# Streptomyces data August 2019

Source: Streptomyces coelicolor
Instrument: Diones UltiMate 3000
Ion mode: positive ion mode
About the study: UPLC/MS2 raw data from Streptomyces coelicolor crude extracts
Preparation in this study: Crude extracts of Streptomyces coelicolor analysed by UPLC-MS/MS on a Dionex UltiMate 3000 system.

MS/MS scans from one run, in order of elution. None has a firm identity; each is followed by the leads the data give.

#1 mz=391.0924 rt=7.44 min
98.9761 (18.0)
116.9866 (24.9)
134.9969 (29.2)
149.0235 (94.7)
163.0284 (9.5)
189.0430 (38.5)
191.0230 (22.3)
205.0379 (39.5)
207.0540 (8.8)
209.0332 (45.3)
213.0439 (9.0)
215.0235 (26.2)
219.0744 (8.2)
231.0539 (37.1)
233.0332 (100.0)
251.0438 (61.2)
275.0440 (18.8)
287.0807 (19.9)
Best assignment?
Reads as calcium adduct ion (CaC14H23O10+).

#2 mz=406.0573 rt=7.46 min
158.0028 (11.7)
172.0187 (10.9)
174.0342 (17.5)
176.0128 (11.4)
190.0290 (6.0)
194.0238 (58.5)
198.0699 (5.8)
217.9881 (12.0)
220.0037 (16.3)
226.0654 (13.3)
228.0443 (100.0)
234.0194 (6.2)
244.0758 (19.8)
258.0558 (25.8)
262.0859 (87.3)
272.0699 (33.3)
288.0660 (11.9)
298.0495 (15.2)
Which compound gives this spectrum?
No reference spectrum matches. Candidate ion formulas, none certain: C13H16N3O10S+, score 0.25.

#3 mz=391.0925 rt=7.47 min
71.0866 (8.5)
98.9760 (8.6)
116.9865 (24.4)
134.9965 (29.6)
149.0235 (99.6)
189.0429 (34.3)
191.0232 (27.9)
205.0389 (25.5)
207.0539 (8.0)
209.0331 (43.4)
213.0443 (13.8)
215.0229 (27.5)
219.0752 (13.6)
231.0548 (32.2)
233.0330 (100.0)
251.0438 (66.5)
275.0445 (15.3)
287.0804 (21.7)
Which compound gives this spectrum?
Reads as calcium adduct ion (CaC14H23O10+).

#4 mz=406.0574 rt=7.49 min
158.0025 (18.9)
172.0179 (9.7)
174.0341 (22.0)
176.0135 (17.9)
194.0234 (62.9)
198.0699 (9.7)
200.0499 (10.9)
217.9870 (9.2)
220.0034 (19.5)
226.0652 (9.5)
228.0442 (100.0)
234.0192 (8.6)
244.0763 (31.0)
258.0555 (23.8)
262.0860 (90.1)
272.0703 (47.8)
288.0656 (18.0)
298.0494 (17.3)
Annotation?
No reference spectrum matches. Candidate ion formulas, none certain: C13H16N3O10S+, score 0.32.

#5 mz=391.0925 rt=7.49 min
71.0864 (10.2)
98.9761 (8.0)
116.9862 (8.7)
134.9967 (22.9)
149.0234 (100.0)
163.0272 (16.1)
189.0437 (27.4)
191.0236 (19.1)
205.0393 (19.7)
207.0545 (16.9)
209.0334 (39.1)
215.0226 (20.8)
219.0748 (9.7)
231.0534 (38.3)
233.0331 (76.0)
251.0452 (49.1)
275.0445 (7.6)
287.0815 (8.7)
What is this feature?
Reads as calcium adduct ion (CaC14H23O10+).

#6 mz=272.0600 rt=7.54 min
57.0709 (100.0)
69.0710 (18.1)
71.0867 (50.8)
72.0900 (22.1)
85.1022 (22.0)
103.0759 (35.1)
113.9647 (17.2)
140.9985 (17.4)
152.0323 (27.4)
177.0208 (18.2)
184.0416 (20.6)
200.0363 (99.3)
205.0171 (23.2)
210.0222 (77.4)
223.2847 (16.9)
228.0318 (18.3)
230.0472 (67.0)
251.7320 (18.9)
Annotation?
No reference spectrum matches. No confident formula. Low-mass fragments fit 103.0759 C5H11O2+, 69.0710 C5H9+, 57.0709 C4H9+.

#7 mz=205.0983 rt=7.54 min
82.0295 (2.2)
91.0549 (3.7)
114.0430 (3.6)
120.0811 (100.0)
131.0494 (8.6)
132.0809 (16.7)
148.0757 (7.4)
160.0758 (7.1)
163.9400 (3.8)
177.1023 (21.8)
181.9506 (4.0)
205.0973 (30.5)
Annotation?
[M+H]+ of C11H12N2O2; a weak lead is O=C1CNC(=O)C(Cc2ccccc2)N1 or something close to it. Likely class: Carboxylic acids and derivatives.
Structure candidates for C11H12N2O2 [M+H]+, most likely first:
  O=C1CNC(=O)C(Cc2ccccc2)N1: 0.58
  other: 0.42
Fragment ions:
  m/z 120.0811 C8H10N+ (loss of C3H3NO2)
  m/z 131.0494 C9H7O+ (loss of C2H6N2O)
  m/z 132.0809 C9H10N+ (loss of C2H3NO2)
  m/z 148.0757 C9H10NO+ (loss of C2H3NO)
  m/z 160.0758 C10H10NO+ (loss of CH3NO)
  m/z 177.1023 C10H13N2O+ (loss of CO)
  m/z 205.0973 C11H13N2O2+ precursor

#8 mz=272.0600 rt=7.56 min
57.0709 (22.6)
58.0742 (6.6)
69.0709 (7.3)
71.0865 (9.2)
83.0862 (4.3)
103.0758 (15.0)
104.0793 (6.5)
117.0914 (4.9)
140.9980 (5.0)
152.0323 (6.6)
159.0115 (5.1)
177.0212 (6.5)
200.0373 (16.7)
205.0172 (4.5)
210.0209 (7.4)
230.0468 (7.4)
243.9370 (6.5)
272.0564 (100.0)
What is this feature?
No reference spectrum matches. No confident formula. Low-mass fragments fit 103.0758 C5H11O2+, 83.0862 C6H11+, 71.0865 C5H11+, 69.0709 C5H9+, 57.0709 C4H9+.

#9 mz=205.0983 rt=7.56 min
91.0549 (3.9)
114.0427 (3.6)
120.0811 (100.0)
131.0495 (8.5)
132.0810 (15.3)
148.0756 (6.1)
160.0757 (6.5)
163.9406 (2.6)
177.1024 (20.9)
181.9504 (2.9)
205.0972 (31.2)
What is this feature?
[M+H]+ of C11H12N2O2; a weak lead is O=C1CNC(=O)C(Cc2ccccc2)N1 or something close to it. Likely class: Carboxylic acids and derivatives.
Structure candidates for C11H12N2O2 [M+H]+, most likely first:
  O=C1CNC(=O)C(Cc2ccccc2)N1: 0.58
  other: 0.42
Fragment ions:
  m/z 120.0811 C8H10N+ (loss of C3H3NO2)
  m/z 131.0495 C9H7O+ (loss of C2H6N2O)
  m/z 132.0810 C9H10N+ (loss of C2H3NO2)
  m/z 148.0756 C9H10NO+ (loss of C2H3NO)
  m/z 160.0757 C10H10NO+ (loss of CH3NO)
  m/z 177.1024 C10H13N2O+ (loss of CO)
  m/z 205.0972 C11H13N2O2+ precursor

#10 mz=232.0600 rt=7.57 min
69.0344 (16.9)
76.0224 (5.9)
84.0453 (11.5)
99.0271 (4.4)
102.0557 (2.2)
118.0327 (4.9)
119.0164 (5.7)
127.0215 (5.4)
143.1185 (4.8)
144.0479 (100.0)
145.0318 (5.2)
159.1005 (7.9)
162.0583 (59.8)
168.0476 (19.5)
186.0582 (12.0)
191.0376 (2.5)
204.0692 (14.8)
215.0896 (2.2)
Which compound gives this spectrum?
Ion formula probably C10H11NNaO4+. This ion alone may not settle the call. Some main peaks are unassigned, so the spectrum may be mixed.

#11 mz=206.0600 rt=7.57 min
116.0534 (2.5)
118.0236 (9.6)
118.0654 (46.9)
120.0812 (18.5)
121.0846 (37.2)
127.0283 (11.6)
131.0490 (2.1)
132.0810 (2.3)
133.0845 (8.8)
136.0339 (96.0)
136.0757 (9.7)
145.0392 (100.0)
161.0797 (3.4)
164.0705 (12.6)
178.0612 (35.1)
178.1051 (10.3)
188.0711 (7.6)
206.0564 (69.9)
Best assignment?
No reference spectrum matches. No confident formula.

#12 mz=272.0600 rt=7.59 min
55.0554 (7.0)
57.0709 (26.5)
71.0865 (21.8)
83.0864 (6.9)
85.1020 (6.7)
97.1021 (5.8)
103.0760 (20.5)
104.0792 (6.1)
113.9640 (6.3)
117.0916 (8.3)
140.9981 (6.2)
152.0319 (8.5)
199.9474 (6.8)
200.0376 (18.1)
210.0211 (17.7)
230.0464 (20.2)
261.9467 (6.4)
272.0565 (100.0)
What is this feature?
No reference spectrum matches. Candidate ion formulas, none certain: C11H14NO5S+, score 0.34. Low-mass fragments fit 103.0760 C5H11O2+, 97.1021 C7H13+, 83.0864 C6H11+, 71.0865 C5H11+, 57.0709 C4H9+.

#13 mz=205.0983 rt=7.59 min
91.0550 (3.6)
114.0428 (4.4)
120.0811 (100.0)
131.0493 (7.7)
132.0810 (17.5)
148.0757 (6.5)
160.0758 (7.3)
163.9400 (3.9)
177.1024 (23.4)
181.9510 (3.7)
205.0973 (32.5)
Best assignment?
[M+H]+ of C11H12N2O2; a weak lead is O=C1CNC(=O)C(Cc2ccccc2)N1 or something close to it. Likely class: Carboxylic acids and derivatives.
Structure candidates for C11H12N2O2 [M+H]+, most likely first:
  O=C1CNC(=O)C(Cc2ccccc2)N1: 0.58
  other: 0.42
Fragment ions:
  m/z 120.0811 C8H10N+ (loss of C3H3NO2)
  m/z 131.0493 C9H7O+ (loss of C2H6N2O)
  m/z 132.0810 C9H10N+ (loss of C2H3NO2)
  m/z 148.0757 C9H10NO+ (loss of C2H3NO)
  m/z 160.0758 C10H10NO+ (loss of CH3NO)
  m/z 177.1024 C10H13N2O+ (loss of CO)
  m/z 205.0973 C11H13N2O2+ precursor

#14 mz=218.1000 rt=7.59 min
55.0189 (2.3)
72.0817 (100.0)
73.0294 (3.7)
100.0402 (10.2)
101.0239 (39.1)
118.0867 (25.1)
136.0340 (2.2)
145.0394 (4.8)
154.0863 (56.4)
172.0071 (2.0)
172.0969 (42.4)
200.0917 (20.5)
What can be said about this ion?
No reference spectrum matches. No confident formula. Low-mass fragments fit 118.0867 C5H12NO2+, 72.0817 C4H10N+.

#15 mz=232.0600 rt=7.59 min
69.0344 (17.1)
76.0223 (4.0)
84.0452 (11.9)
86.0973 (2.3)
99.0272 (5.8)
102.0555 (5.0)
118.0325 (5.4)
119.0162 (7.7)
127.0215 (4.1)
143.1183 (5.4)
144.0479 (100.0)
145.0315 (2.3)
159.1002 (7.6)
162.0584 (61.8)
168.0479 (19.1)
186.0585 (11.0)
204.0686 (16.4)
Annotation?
Ion formula probably C10H11NNaO4+. This ion alone may not settle the call. Some main peaks are unassigned, so the spectrum may be mixed.

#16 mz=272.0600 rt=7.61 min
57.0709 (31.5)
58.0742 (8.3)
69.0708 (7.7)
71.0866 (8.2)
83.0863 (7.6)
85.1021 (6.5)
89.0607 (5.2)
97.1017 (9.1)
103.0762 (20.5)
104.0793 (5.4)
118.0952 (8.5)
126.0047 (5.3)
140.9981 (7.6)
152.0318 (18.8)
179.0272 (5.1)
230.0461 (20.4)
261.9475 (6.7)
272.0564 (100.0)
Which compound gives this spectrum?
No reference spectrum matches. No confident formula. Low-mass fragments fit 103.0762 C5H11O2+, 97.1017 C7H13+, 89.0607 C4H9O2+, 83.0863 C6H11+, 71.0866 C5H11+, 69.0708 C5H9+, 57.0709 C4H9+.

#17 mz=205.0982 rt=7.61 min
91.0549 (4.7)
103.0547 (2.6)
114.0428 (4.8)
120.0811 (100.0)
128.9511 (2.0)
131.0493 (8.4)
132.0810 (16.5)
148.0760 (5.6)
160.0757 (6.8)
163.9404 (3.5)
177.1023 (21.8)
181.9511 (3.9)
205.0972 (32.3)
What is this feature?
[M+H]+ of C11H12N2O2; a weak lead is O=C1CNC(=O)C(Cc2ccccc2)N1 or something close to it. Likely class: Carboxylic acids and derivatives.
Structure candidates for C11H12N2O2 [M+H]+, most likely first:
  O=C1CNC(=O)C(Cc2ccccc2)N1: 0.58
  other: 0.42
Fragment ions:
  m/z 91.0549 C7H7+
  m/z 120.0811 C8H10N+ (loss of C3H3NO2)
  m/z 131.0493 C9H7O+ (loss of C2H6N2O)
  m/z 132.0810 C9H10N+ (loss of C2H3NO2)
  m/z 148.0760 C9H10NO+ (loss of C2H3NO)
  m/z 160.0757 C10H10NO+ (loss of CH3NO)
  m/z 177.1023 C10H13N2O+ (loss of CO)
  m/z 205.0972 C11H13N2O2+ precursor

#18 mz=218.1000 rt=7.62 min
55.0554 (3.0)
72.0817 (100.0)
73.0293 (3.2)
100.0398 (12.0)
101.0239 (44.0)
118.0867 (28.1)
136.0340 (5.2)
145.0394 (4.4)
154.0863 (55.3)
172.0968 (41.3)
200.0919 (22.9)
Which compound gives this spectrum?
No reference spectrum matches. No confident formula. Low-mass fragments fit 118.0867 C5H12NO2+, 72.0817 C4H10N+.

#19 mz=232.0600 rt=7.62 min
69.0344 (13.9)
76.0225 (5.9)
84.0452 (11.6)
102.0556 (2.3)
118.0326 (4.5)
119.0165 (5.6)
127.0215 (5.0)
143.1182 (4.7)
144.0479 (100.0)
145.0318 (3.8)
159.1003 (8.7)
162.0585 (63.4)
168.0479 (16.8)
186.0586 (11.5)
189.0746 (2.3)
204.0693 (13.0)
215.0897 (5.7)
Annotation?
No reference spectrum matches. No confident formula. Low-mass fragments fit 84.0452 C4H6NO+, 69.0344 C4H5O+.

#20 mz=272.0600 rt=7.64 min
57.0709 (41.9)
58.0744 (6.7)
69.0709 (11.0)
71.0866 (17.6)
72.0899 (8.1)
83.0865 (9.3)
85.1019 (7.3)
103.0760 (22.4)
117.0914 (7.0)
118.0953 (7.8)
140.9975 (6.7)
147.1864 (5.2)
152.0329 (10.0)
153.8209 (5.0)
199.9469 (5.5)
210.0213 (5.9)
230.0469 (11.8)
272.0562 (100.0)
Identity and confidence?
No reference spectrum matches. Candidate ion formulas, none certain: C11H14NO5S+, score 0.31. Low-mass fragments fit 103.0760 C5H11O2+, 83.0865 C6H11+, 71.0866 C5H11+, 69.0709 C5H9+, 57.0709 C4H9+.

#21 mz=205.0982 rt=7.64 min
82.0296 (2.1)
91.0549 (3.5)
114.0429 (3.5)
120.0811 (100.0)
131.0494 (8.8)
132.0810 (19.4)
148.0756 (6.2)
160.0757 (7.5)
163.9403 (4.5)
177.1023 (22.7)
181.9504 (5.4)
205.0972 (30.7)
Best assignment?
[M+H]+ of C11H12N2O2; a weak lead is O=C1CNC(=O)C(Cc2ccccc2)N1 or something close to it. Likely class: Carboxylic acids and derivatives.
Structure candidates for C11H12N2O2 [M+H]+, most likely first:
  O=C1CNC(=O)C(Cc2ccccc2)N1: 0.58
  other: 0.42
Fragment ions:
  m/z 120.0811 C8H10N+ (loss of C3H3NO2)
  m/z 131.0494 C9H7O+ (loss of C2H6N2O)
  m/z 132.0810 C9H10N+ (loss of C2H3NO2)
  m/z 148.0756 C9H10NO+ (loss of C2H3NO)
  m/z 160.0757 C10H10NO+ (loss of CH3NO)
  m/z 177.1023 C10H13N2O+ (loss of CO)
  m/z 205.0972 C11H13N2O2+ precursor

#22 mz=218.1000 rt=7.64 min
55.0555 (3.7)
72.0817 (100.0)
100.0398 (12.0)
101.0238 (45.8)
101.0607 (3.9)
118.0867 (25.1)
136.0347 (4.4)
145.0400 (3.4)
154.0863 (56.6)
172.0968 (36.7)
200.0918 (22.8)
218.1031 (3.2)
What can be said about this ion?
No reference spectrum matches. No confident formula. Low-mass fragments fit 118.0867 C5H12NO2+, 72.0817 C4H10N+.

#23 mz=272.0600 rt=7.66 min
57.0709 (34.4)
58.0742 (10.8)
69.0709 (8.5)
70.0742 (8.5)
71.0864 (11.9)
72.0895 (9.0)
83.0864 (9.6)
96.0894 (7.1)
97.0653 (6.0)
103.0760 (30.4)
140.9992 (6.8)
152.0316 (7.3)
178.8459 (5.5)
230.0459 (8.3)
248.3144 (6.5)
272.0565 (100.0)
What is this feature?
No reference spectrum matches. Candidate ion formulas, none certain: C11H14NO5S+, score 0.29. Low-mass fragments fit 103.0760 C5H11O2+, 97.0653 C6H9O+, 83.0864 C6H11+, 71.0864 C5H11+, 69.0709 C5H9+, 57.0709 C4H9+.

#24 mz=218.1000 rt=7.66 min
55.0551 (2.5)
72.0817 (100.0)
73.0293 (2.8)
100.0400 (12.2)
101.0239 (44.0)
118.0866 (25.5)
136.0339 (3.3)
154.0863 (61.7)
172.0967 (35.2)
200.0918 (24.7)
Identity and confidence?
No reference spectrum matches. No confident formula. Low-mass fragments fit 118.0866 C5H12NO2+, 72.0817 C4H10N+.

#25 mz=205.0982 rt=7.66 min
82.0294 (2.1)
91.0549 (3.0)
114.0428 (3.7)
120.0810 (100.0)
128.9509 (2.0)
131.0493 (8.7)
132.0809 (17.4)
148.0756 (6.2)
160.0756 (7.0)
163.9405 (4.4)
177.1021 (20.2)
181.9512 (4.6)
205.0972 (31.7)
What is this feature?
[M+H]+ of C11H12N2O2; a weak lead is O=C1CNC(=O)C(Cc2ccccc2)N1 or something close to it. Likely class: Carboxylic acids and derivatives.
Structure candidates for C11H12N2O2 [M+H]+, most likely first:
  O=C1CNC(=O)C(Cc2ccccc2)N1: 0.58
  other: 0.42
Fragment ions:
  m/z 120.0810 C8H10N+ (loss of C3H3NO2)
  m/z 131.0493 C9H7O+ (loss of C2H6N2O)
  m/z 132.0809 C9H10N+ (loss of C2H3NO2)
  m/z 148.0756 C9H10NO+ (loss of C2H3NO)
  m/z 160.0756 C10H10NO+ (loss of CH3NO)
  m/z 177.1021 C10H13N2O+ (loss of CO)
  m/z 205.0972 C11H13N2O2+ precursor
